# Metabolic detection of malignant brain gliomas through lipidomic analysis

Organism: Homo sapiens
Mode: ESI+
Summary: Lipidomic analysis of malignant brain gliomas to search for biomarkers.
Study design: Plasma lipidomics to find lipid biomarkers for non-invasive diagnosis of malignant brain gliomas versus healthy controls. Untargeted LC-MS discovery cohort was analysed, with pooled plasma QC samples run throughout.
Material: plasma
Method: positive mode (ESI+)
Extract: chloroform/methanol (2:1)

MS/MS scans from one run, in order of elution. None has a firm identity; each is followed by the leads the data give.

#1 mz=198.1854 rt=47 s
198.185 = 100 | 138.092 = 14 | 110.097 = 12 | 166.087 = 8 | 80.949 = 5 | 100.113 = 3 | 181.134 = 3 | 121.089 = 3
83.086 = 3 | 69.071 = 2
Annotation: Ion formula probably C12H24NO+.

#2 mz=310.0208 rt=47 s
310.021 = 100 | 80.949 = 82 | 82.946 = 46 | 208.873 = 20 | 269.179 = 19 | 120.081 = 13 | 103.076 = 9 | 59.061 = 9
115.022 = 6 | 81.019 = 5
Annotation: Fragments with one fitting formula: 103.076 C5H11O2+, 59.061 C2H7N2+. No formula scored well. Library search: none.

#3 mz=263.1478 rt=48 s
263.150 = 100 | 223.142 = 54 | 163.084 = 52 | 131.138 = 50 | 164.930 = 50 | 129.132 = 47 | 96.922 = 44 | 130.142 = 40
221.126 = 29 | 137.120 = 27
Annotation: No formula scored well. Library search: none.

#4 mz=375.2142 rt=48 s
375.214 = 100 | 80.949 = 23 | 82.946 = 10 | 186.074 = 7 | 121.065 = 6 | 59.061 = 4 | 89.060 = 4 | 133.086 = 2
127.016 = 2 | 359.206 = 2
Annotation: Ion formula probably C20H32NaO5+. A better scan would help confirm this.

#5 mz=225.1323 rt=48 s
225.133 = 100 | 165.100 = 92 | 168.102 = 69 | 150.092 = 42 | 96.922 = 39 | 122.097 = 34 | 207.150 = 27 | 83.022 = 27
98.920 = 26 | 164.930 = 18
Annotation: No formula scored well. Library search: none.

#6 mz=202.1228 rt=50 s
202.123 = 100 = C13H16NO+ precursor | 174.092 = 51 = C11H12NO+ loss of C2H4 | 102.092 = 31 = C5H12NO+ | 59.061 = 17 | 62.061 = 10 = C2H8NO+ | 98.097 = 9 = C6H12N+ | 141.102 = 9 | 60.057 = 5
99.081 = 4 = C6H11O+ | 175.095 = 3
Annotation: C13H16NO+; most likely C13H15NO as [M+H]+. No structure assigned. Likely class: Quinolines and derivatives.
Candidates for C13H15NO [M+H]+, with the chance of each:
- 6-ethoxy-2,4-dimethylquinoline, CCOc1ccc2nc(C)cc(C)c2c1 0.46
- other 0.54

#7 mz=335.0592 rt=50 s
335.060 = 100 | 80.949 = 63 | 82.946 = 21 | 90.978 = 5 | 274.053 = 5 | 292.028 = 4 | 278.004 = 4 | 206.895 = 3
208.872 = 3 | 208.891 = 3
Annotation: Reads as inorganic or metal-containing ion.

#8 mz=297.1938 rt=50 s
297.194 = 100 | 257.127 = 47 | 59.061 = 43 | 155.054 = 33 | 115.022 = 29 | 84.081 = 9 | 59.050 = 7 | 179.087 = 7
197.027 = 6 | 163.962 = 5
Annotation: Ion formula probably C17H26N2NaO+. This ion alone may not settle the call.

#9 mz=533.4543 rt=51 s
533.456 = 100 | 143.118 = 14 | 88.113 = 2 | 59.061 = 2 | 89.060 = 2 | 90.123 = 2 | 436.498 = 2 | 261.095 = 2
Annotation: Ion formula C32H62NaO4+; adduct and structure open. This ion alone may not settle the call.

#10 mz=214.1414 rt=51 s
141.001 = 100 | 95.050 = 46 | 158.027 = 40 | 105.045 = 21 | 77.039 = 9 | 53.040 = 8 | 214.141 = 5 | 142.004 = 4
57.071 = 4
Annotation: Ion formula C9H21NNaO3+; adduct and structure open. This ion alone may not settle the call. Some main peaks are unassigned, so the spectrum may be mixed.

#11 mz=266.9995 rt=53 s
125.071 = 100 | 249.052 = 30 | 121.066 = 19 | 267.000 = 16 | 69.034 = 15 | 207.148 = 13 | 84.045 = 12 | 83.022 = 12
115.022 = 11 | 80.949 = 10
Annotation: No formula scored well. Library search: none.

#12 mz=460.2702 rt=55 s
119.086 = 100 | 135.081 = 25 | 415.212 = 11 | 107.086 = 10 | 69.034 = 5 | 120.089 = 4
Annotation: Losses from the precursor: C2H7N to 415.212. Formula candidates: C26H38NO6+ (score 0.88, explains 89%). If C26H38NO6+: assigned ions: 415.212 C24H31O6+, 135.081 C9H11O+, 119.086 C9H11+, 107.086 C8H11+, 69.034 C4H5O+. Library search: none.

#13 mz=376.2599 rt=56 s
376.260 = 100 = C21H34N3O3+ precursor | 57.071 = 15 = C4H9+ | 302.186 = 12 = C17H24N3O2+ loss of C4H10O | 292.202 = 4 = C16H26N3O2+ loss of C5H8O | 209.129 = 3 = C11H17N2O2+ | 293.186 = 3 = C16H25N2O3+ loss of C5H9N | 92.085 = 3 | 234.772 = 2
59.061 = 2 = C2H7N2+ | 113.003 = 2
Annotation: Likely CC(C)(C)C(=O)Nc1cc(NC(=O)C(C)(C)C)cc(NC(=O)C(C)(C)C)c1 (C21H33N3O3, [M+H]+).
Candidates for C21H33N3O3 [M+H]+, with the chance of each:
- CC(C)(C)C(=O)Nc1cc(NC(=O)C(C)(C)C)cc(NC(=O)C(C)(C)C)c1 0.71
- other 0.29

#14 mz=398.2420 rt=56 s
398.242 = 100 = C21H33N3NaO3+ precursor | 119.086 = 27 = C9H11+ | 103.076 = 11 = C5H11O2+ | 59.061 = 10 = C2H7N2+ | 120.090 = 5 | 59.050 = 2 = C3H7O+ | 88.113 = 1 = C5H14N+ | 133.065 = 1 = C9H9O+
Annotation: C21H33N3NaO3+; most likely C21H33N3O3 as [M+Na]+. No structure assigned. This ion alone may not settle the call.

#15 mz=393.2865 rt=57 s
376.260 = 100 = C21H34N3O3+ loss of NH3 | 149.024 = 17 = C8H5O3+ | 377.263 = 13 | 150.027 = 10 | 302.187 = 10 | 57.070 = 5 = C4H9+ | 293.185 = 4 | 209.128 = 4 = C11H17N2O2+
Annotation: [M+NH4]+ of C21H33N3O3; best candidate, uncertain: CC(C)(C)C(=O)Nc1cc(NC(=O)C(C)(C)C)cc(NC(=O)C(C)(C)C)c1. Likely class: Benzene and substituted derivatives.
Candidates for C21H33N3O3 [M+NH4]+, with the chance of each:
- CC(C)(C)C(=O)Nc1cc(NC(=O)C(C)(C)C)cc(NC(=O)C(C)(C)C)c1 0.64
- N-[3,5-bis(2-methylbutanoylamino)phenyl]-2-methylbutanamide, CCC(C)C(=O)Nc1cc(NC(=O)C(C)CC)cc(NC(=O)C(C)CC)c1 0.05
- other 0.31

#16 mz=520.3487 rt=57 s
89.060 = 100 = C4H9O2+ | 503.323 = 67 = C26H47O9+ loss of NH3 | 133.086 = 50 = C6H13O3+ | 121.065 = 45 = C8H9O+ | 221.154 = 42 = C14H21O2+ | 177.128 = 35 = C12H17O+ | 520.348 = 29 = C26H50NO9+ precursor | 57.071 = 28 = C4H9+
59.061 = 23 | 147.081 = 22 = C10H11O+
Annotation: Ion formula probably C26H50NO9+. The call may need more than this one scan.

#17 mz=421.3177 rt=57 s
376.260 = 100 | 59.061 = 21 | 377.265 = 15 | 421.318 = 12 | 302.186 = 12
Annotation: Losses from the precursor: C2H7N to 376.260. Formula candidates: C23H41N4O3+ (score 0.54, explains 56%). The first would be C23H40N4O3 as [M+H]+. If C23H41N4O3+: fragment formulas: 376.260 C21H34N3O3+, 59.061 C2H7N2+. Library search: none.

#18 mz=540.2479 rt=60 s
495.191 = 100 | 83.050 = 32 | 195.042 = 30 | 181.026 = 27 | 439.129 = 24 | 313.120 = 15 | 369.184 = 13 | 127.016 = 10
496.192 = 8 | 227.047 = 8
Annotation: Losses from the precursor: C2H7N to 495.191. Fragments with one fitting formula: 83.050 C5H7O+. No formula scored well. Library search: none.

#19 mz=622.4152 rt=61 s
311.127 = 100 | 89.060 = 48 = C4H9O2+ | 133.086 = 31 = C6H13O3+ | 71.086 = 21 = C5H11+ | 191.143 = 20 | 142.939 = 19 | 605.388 = 17 | 121.065 = 15 = C8H9O+
87.045 = 14 = C4H7O2+ | 147.081 = 14 = C10H11O+
Annotation: C31H60NO11+; most likely C31H56O11 as [M+NH4]+. No structure assigned.
Candidates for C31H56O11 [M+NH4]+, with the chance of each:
- CCC(C)(C)c1ccc(OCCOCCOCCOCCOCCOCCOCCOCCOCCOCCO)cc1 (in silico) 0.15
- other 0.85

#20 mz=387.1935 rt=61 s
331.131 = 100 = C17H19N2O5+ loss of C4H8 | 175.016 = 91 | 387.193 = 37 = C21H27N2O5+ precursor | 83.050 = 18 = C5H7O+ | 71.050 = 15 = C4H7O+ | 275.068 = 15 = C13H11N2O5+ | 231.079 = 10 | 57.071 = 10 = C4H9+
101.060 = 9 = C5H9O2+ | 332.134 = 9
Annotation: Ion formula probably C21H27N2O5+.

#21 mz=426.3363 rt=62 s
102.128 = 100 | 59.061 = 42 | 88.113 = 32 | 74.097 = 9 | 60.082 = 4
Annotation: Fragments with one fitting formula: 102.128 C6H16N+, 88.113 C5H14N+, 74.097 C4H12N+. No formula scored well. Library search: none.

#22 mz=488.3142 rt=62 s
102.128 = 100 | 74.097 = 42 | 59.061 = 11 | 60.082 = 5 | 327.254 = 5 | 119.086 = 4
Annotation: Fragments with one fitting formula: 102.128 C6H16N+, 74.097 C4H12N+, 60.082 C3H10N+, 59.061 C2H7N2+. No formula scored well. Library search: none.

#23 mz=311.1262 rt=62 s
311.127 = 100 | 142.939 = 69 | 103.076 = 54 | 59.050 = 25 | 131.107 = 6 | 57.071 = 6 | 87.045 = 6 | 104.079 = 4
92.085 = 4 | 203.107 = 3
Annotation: Fragments with one fitting formula: 131.107 C7H15O2+, 103.076 C5H11O2+, 87.045 C4H7O2+. No formula scored well. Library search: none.

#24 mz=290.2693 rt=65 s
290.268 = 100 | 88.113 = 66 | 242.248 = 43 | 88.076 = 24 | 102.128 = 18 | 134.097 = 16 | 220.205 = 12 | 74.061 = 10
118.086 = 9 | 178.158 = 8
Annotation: Fragments with one fitting formula: 118.086 C5H12NO2+, 102.128 C6H16N+, 88.113 C5H14N+, 88.076 C4H10NO+, 74.061 C3H8NO+. No formula scored well. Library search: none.

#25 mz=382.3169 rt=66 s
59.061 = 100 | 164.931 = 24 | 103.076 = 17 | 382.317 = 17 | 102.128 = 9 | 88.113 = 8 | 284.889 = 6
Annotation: Fragments with one fitting formula: 103.076 C5H11O2+, 102.128 C6H16N+, 88.113 C5H14N+, 59.061 C2H7N2+. No formula scored well. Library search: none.

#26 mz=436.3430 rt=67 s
149.024 = 100 = C8H5O3+ | 89.060 = 36 | 71.086 = 25 = C5H11+ | 167.034 = 16 = C8H7O4+ | 133.086 = 15 | 57.071 = 13 = C4H9+ | 59.061 = 9 | 85.102 = 8 = C6H13+
87.045 = 7 = C4H7O2+ | 177.112 = 6
Annotation: C26H46NO4+; most likely C26H42O4 as [M+NH4]+. No structure assigned. Likely class: Benzene and substituted derivatives.

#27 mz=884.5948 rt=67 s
89.060 = 100 = C4H9O2+ | 133.086 = 52 = C6H13O3+ | 884.595 = 48 = C44H86NO16+ precursor | 87.045 = 32 = C4H7O2+ | 233.190 = 26 = C16H25O+ | 277.216 = 26 = C18H29O2+ | 121.065 = 21 = C8H9O+ | 177.113 = 17 = C8H17O4+
147.081 = 16 = C10H11O+ | 867.569 = 12 = C44H83O16+ loss of NH3
Annotation: [M+NH4]+ of C44H82O16; best candidate, uncertain: CC(C)(C)CC(C)(C)c1ccc(OCCOCCOCCOCCOCCOCCOCCOCCOCCOCCOCCOCCOCCOCCOCCO)cc1.
Candidates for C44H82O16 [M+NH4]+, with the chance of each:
- CC(C)(C)CC(C)(C)c1ccc(OCCOCCOCCOCCOCCOCCOCCOCCOCCOCCOCCOCCOCCOCCOCCO)cc1 0.56
- other 0.44

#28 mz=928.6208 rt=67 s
89.060 = 100 = C4H9O2+ | 928.621 = 76 = C46H90NO17+ precursor | 133.086 = 57 = C6H13O3+ | 87.045 = 36 = C4H7O2+ | 233.190 = 28 = C16H25O+ | 277.217 = 27 = C18H29O2+ | 121.065 = 20 = C8H9O+ | 177.113 = 19 = C8H17O4+
911.596 = 17 = C46H87O17+ loss of NH3 | 147.081 = 15 = C10H11O+
Annotation: [M+NH4]+ of C46H86O17; a weak lead is CC(C)(C)CC(C)(C)c1ccc(OCCOCCOCCOCCOCCOCCOCCOCCOCCOCCOCCOCCOCCOCCOCCOCCO)cc1 or something close to it.
Candidates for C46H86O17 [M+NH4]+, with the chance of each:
- CC(C)(C)CC(C)(C)c1ccc(OCCOCCOCCOCCOCCOCCOCCOCCOCCOCCOCCOCCOCCOCCOCCOCCO)cc1 0.32
- CCCCCCCCc1ccc(OCCOCCOCCOCCOCCOCCOCCOCCOCCOCCOCCOCCOCCOCCOCCOCCO)cc1 0.14
- other 0.54

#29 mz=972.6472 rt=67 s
89.060 = 100 = C4H9O2+ | 972.648 = 82 = C48H94NO18+ precursor | 133.086 = 59 = C6H13O3+ | 87.045 = 38 = C4H7O2+ | 233.190 = 27 = C16H25O+ | 277.217 = 25 = C18H29O2+ | 955.627 = 19 = C48H91O18+ loss of NH3 | 177.112 = 15 = C8H17O4+
121.065 = 15 = C8H9O+ | 147.081 = 12 = C10H11O+
Annotation: C48H94NO18+; most likely C48H90O18 as [M+NH4]+. No structure assigned.
Candidates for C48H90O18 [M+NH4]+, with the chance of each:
- CC(C)(C)CC(C)(C)c1ccc(OCCOCCOCCOCCOCCOCCOCCOCCOCCOCCOCCOCCOCCOCCOCCOCCOCCO)cc1 0.41
- CCCCCCCCc1ccc(OCCOCCOCCOCCOCCOCCOCCOCCOCCOCCOCCOCCOCCOCCOCCOCCOCCO)cc1 0.09
- other 0.50

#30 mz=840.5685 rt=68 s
89.060 = 100 = C4H9O2+ | 133.086 = 49 = C6H13O3+ | 840.569 = 35 = C42H82NO15+ precursor | 87.045 = 31 = C4H7O2+ | 233.190 = 25 = C16H25O+ | 277.216 = 23 = C18H29O2+ | 121.065 = 20 = C8H9O+ | 177.113 = 16 = C8H17O4+
147.081 = 14 = C10H11O+ | 823.543 = 11 = C42H79O15+ loss of NH3
Annotation: C42H82NO15+; most likely C42H78O15 as [M+NH4]+. No structure assigned.
Candidates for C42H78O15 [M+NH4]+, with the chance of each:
- Triton X-100.14, CC(C)(C)CC(C)(C)c1ccc(OCCOCCOCCOCCOCCOCCOCCOCCOCCOCCOCCOCCOCCOCCO)cc1 0.30
- CCCCCCCCc1ccc(OCCOCCOCCOCCOCCOCCOCCOCCOCCOCCOCCOCCOCCOCCO)cc1 0.15
- other 0.55
